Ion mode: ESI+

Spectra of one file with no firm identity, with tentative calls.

dict(spectrum="F1", pepmass=298.1281, energy=27.5, peaks={298.128: (100, "precursor"), 280.117: (18, "C14H18NO5+ (H2O lost)"), 172.075: (16, "C11H10NO+ (C3H10O5 lost)"), 160.076: (54, "C10H10NO+ (C4H10O5 lost)"), 146.060: (77, "C9H8NO+ (C5H12O5 lost)"), 139.039: (14, "C7H7O3+ (C7H13NO3 lost)"), 136.075: (31, "C8H10NO+ (C6H10O5 lost)"), 136.062: 68, 132.081: (29, "C9H10N+ (C5H10O6 lost)"), 130.065: (12, "C9H8N+ (C5H12O6 lost)"), 120.044: (56, "C7H6NO+ (C7H14O5 lost)"), 118.065: (20, "C8H8N+ (C6H12O6 lost)"), 94.066: (15, "C6H8N+"), 85.029: (28, "C4H5O2+")})
Assignment: C14H20NO6+; most likely C14H19NO6 as [M+H]+. No structure assigned. Confidence 0.83.
Structure candidates for C14H19NO6 [M+H]+, most likely first: 13% Nc1ccccc1C(=O)CC1OC(CO)C(O)C(O)C1O (in silico) | 4% N-(4-acetylphenyl)-beta-d-galactopyranosylamine, CC(=O)c1ccc(NC2OC(CO)C(O)C(O)C2O)cc1 | 83% something else

dict(spectrum="F2", pepmass=295.2264, energy=27.5, peaks={277.216: (100, "C18H29O2+ (H2O lost)"), 151.112: (42, "C10H15O+ (C8H16O2 lost)"), 107.086: (19, "C8H11+ (C10H20O3 lost)"), 105.070: (17, "C8H9+ (C10H22O3 lost)"), 95.086: (15, "C7H11+"), 95.050: (32, "C6H7O+"), 93.070: (30, "C7H9+"), 91.055: (16, "C7H7+"), 81.071: (40, "C6H9+"), 81.034: (55, "C5H5O+"), 79.055: (27, "C6H7+"), 69.071: (33, "C5H9+"), 67.055: (43, "C5H7+"), 55.055: (19, "C4H7+")})
Assignment: Likely the lipid FA 18:3;O (C18H30O3, [M+H]+). Confidence 0.71.

dict(spectrum="F3", pepmass=295.1382, energy=27.5, peaks={150.077: 100, 145.049: (26, "C6H9O4+ (C6H14O4 lost)"), 127.039: (21, "C6H7O3+ (C6H16O5 lost)"), 109.029: (8, "C6H5O2+ (C6H18O6 lost)"), 97.029: (20, "C5H5O2+ (C7H18O6 lost)"), 91.039: (5, "C3H7O3+"), 87.081: (14, "C5H11O+"), 85.029: (89, "C4H5O2+"), 81.034: (7, "C5H5O+"), 73.029: (5, "C3H5O2+"), 69.071: (10, "C5H9+"), 69.034: (18, "C4H5O+"), 61.029: (9, "C2H5O2+"), 57.034: (7, "C3H5O+")})
Assignment: C12H23O8+; most likely C12H22O8 as [M+H]+. No structure assigned. Confidence 0.97.

dict(spectrum="F4", pepmass=293.2468, energy=27.5, peaks={293.247: (21, "precursor"), 275.200: 10, 137.132: (11, "C10H17+ (C9H16O2 lost)"), 123.117: (19, "C9H15+ (C10H18O2 lost)"), 121.101: (12, "C9H13+ (C10H20O2 lost)"), 109.101: (38, "C8H13+ (C11H20O2 lost)"), 107.086: (15, "C8H11+ (C11H22O2 lost)"), 95.086: (90, "C7H11+ (C12H22O2 lost)"), 93.070: (18, "C7H9+"), 81.070: (100, "C6H9+"), 79.055: (16, "C6H7+"), 69.071: (10, "C5H9+"), 67.055: (90, "C5H7+"), 55.055: (12, "C4H7+")})
Assignment: Tentatively the lipid FA 18:3 methyl ester (C19H32O2, [M+H]+). Confidence 0.59.

dict(spectrum="F5", pepmass=293.2104, energy=27.5, peaks={275.200: (100, "C18H27O2+ (H2O lost)"), 233.117: 42, 178.062: 23, 177.054: 31, 119.086: (24, "C9H11+ (C9H18O3 lost)"), 107.086: (61, "C8H11+ (C10H18O3 lost)"), 105.070: (37, "C8H9+ (C10H20O3 lost)"), 97.065: (19, "C6H9O+ (C12H20O2 lost)"), 95.086: (24, "C7H11+ (C11H18O3 lost)"), 93.070: (37, "C7H9+"), 91.055: (29, "C7H7+"), 81.070: (32, "C6H9+"), 79.055: (39, "C6H7+"), 67.055: (27, "C5H7+")})
Assignment: Tentatively the lipid FA 18:4;O (C18H28O3, [M+H]+). Confidence 0.70.

dict(spectrum="F6", pepmass=293.1951, energy=27.5, peaks={149.023: 86, 147.044: 12, 145.049: (24, "C6H9O4+ (C8H20O2 lost)"), 131.049: (100, "C9H7O+ (C5H22O5 lost)"), 127.039: (19, "C6H7O3+ (C8H22O3 lost)"), 121.101: (12, "C9H13+ (C5H16O6 lost)"), 109.029: (16, "C6H5O2+ (C8H24O4 lost)"), 103.054: (29, "C8H7+ (C6H22O6 lost)"), 97.029: (19, "C5H5O2+ (C9H24O4 lost)"), 93.070: (13, "C7H9+"), 85.029: (81, "C4H5O2+"), 81.034: (26, "C5H5O+"), 69.034: (22, "C4H5O+"), 55.055: (32, "C4H7+")})
Assignment: Ion formula probably C14H29O6+. Confidence 0.86.
Structure candidates for C14H28O6 [M+H]+, most likely first: 9% Octyl beta-D-glucopyranoside, CCCCCCCCOC1OC(CO)C(O)C(O)C1O | 7% 2-(1,2-dihydroxyethyl)-5-octoxyoxolane-3,4-diol, CCCCCCCCOC1OC(C(O)CO)C(O)C1O | 3% 6-(hydroxymethyl)-5-octoxyoxane-2,3,4-triol, CCCCCCCCOC1C(CO)OC(O)C(O)C1O | 81% something else

dict(spectrum="F7", pepmass=291.1434, energy=27.5, peaks={165.055: 15, 161.059: (9, "C10H9O2+ (C3H14O5 lost)"), 147.044: (28, "C9H7O2+ (C4H16O5 lost)"), 139.039: (100, "C7H7O3+ (C6H16O4 lost)"), 129.091: (48, "C7H13O2+ (C6H10O5 lost)"), 127.039: (11, "C6H7O3+ (C7H16O4 lost)"), 123.044: (64, "C7H7O2+ (C6H16O5 lost)"), 111.081: (23, "C7H11O+ (C6H12O6 lost)"), 97.029: (12, "C5H5O2+ (C8H18O5 lost)"), 85.029: (33, "C4H5O2+"), 83.086: (13, "C6H11+"), 71.050: (32, "C4H7O+"), 69.034: (14, "C4H5O+"), 55.019: (11, "C3H3O+")})
Assignment: C13H23O7+; most likely C13H22O7 as [M+H]+. No structure assigned. Confidence 0.85.
Structure candidates for C13H22O7 [M+H]+, most likely first: 9% C=CC(=O)CCCCOC1OC(CO)C(O)C(O)C1O | 4% CCCCC=CC(=O)OC1OC(CO)C(O)C(O)C1O (in silico) | 87% something else

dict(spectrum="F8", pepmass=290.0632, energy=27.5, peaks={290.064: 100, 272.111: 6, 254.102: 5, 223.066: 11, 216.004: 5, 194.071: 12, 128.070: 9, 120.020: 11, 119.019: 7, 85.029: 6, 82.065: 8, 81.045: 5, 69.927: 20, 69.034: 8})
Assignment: By mass alone: 85.029 C4H5O2+, 82.065 C5H8N+, 81.045 C4H5N2+, 69.034 C4H5O+.

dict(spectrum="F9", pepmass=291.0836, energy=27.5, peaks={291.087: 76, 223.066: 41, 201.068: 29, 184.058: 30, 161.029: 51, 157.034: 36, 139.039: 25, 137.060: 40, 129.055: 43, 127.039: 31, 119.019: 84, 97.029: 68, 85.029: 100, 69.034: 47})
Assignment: By mass alone: 139.039 C7H7O3+, 129.055 C6H9O3+, 127.039 C6H7O3+, 97.029 C5H5O2+, 85.029 C4H5O2+, 69.034 C4H5O+.

dict(spectrum="F10", pepmass=289.0700, energy=27.5, peaks={289.070: (85, "precursor"), 271.060: 2, 179.034: (5, "C9H7O4+ (C6H6O2 lost)"), 171.029: (17, "C7H7O5+ (C8H6O lost)"), 163.039: (54, "C9H7O3+ (C6H6O3 lost)"), 153.018: (100, "C7H5O4+ (C8H8O2 lost)"), 145.028: (10, "C9H5O2+ (C6H8O4 lost)"), 135.044: (13, "C8H7O2+ (C7H6O4 lost)"), 123.044: (4, "C7H7O2+ (C8H6O4 lost)"), 117.034: (6, "C8H5O+ (C7H8O5 lost)"), 111.008: 3, 89.039: 4, 68.998: 3, 67.019: (5, "C4H3O+")})
Assignment: Likely Eriodictyol, O=C1CC(c2ccc(O)c(O)c2)Oc2cc(O)cc(O)c21 or a close isomer (C15H12O6, [M+H]+). Class: Linear 1,3-diarylpropanoids. Confidence 0.88.
Structure candidates for C15H12O6 [M+H]+, most likely first: 47% Eriodictyol, O=C1CC(c2ccc(O)c(O)c2)Oc2cc(O)cc(O)c21 | 22% 2',3,4,4',6'-pentahydroxychalcone, O=C(C=Cc1ccc(O)c(O)c1)c1c(O)cc(O)cc1O | 31% something else

dict(spectrum="F11", pepmass=286.1757, energy=27.5, peaks={286.176: (100, "precursor"), 254.150: (22, "C12H20N3O3+ (CH4O lost)"), 163.123: (51, "C10H15N2+ (C3H9NO4 lost)"), 161.029: 49, 156.077: (14, "C6H10N3O2+ (C7H14O2 lost)"), 143.019: 24, 124.076: (14, "C7H10NO+ (C6H14N2O3 lost)"), 124.039: (64, "C6H6NO2+ (C7H18N2O2 lost)"), 119.019: 16, 112.076: 18, 110.071: (96, "C5H8N3+ (C8H16O4 lost)"), 95.061: (14, "C5H7N2+ (C8H17NO4 lost)"), 85.029: (13, "C4H5O2+"), 70.066: (17, "C4H8N+")})
Assignment: C13H24N3O4+; most likely C13H23N3O4 as [M+H]+. No structure assigned. Class: Carboxylic acids and derivatives. Confidence 0.76.

dict(spectrum="F12", pepmass=285.1690, energy=27.5, peaks={285.169: (100, "precursor"), 211.132: (89, "C12H19O3+ (C3H6O2 lost)"), 193.122: (88, "C12H17O2+ (C3H8O3 lost)"), 119.086: (33, "C9H11+ (C6H14O5 lost)"), 105.070: (35, "C8H9+ (C7H16O5 lost)"), 95.050: (38, "C6H7O+ (C9H18O4 lost)"), 91.055: (38, "C7H7+ (C8H18O5 lost)"), 85.029: (79, "C4H5O2+"), 83.086: (33, "C6H11+"), 81.070: (49, "C6H9+"), 81.034: (86, "C5H5O+"), 79.055: (31, "C6H7+"), 67.055: (33, "C5H7+"), 57.034: (46, "C3H5O+")})
Assignment: C15H25O5+; most likely C15H24O5 as [M+H]+. No structure assigned. Confidence 0.73.
Structure candidates for C15H24O5 [M+H]+, most likely first: 11% O=C(CCCCCCCc1ccco1)OCC(O)CO (in silico) | 10% CCC=CCC1C(=O)CCC1CC(=O)OCC(O)CO | 79% something else

dict(spectrum="F13", pepmass=285.1326, energy=27.5, peaks={211.096: (78, "C11H15O4+ (C3H6O2 lost)"), 196.073: (77, "C10H12O4+•"), 193.086: (55, "C11H13O3+ (C3H8O3 lost)"), 168.078: (91, "C9H12O3+•"), 167.070: (17, "C9H11O3+ (C5H10O3 lost)"), 161.060: 38, 153.054: (100, "C8H9O3+ (C6H12O3 lost)"), 151.075: (16, "C9H11O2+ (C5H10O4 lost)"), 149.060: (19, "C9H9O2+ (C5H12O4 lost)"), 133.065: (19, "C9H9O+ (C5H12O5 lost)"), 119.049: (24, "C8H7O+ (C6H14O5 lost)"), 105.070: (21, "C8H9+ (C6H12O6 lost)"), 91.055: (18, "C7H7+ (C7H14O6 lost)"), 85.029: (16, "C4H5O2+")})
Assignment: C14H21O6+; most likely C14H20O6 as [M+H]+. No structure assigned. Confidence 0.90.

dict(spectrum="F14", pepmass=285.0963, energy=27.5, peaks={211.096: (12, "C11H15O4+ (C2H2O3 lost)"), 196.073: (15, "C10H12O4+•"), 193.086: (10, "C11H13O3+ (C2H4O4 lost)"), 168.078: (14, "C9H12O3+•"), 153.054: (18, "C8H9O3+ (C5H8O4 lost)"), 145.049: (40, "C6H9O4+ (C7H8O3 lost)"), 127.039: (23, "C6H7O3+ (C7H10O4 lost)"), 123.044: (42, "C7H7O2+ (C6H10O5 lost)"), 97.029: (22, "C5H5O2+ (C8H12O5 lost)"), 91.039: (9, "C3H7O3+ (C10H10O4 lost)"), 85.029: (100, "C4H5O2+"), 79.055: (22, "C6H7+"), 69.034: (18, "C4H5O+"), 61.029: (10, "C2H5O2+")})
Assignment: Tentatively Benzoyl-beta-D-glucoside, O=C(OC1OC(CO)C(O)C(O)C1O)c1ccccc1 or a related isomer (C13H16O7, [M+H]+). Class: Organooxygen compounds. Confidence 0.62.
Structure candidates for C13H16O7 [M+H]+, most likely first: 62% Benzoyl-beta-D-glucoside, O=C(OC1OC(CO)C(O)C(O)C1O)c1ccccc1 | 38% something else

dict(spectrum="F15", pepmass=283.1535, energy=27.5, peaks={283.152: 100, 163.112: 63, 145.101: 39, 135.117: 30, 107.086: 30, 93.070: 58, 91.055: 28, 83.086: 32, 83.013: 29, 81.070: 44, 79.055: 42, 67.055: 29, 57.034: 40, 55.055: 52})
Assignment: By mass alone: 145.101 C11H13+, 135.117 C10H15+, 107.086 C8H11+, 93.070 C7H9+, 91.055 C7H7+, 83.086 C6H11+, 83.013 C4H3O2+, 81.070 C6H9+, 79.055 C6H7+.
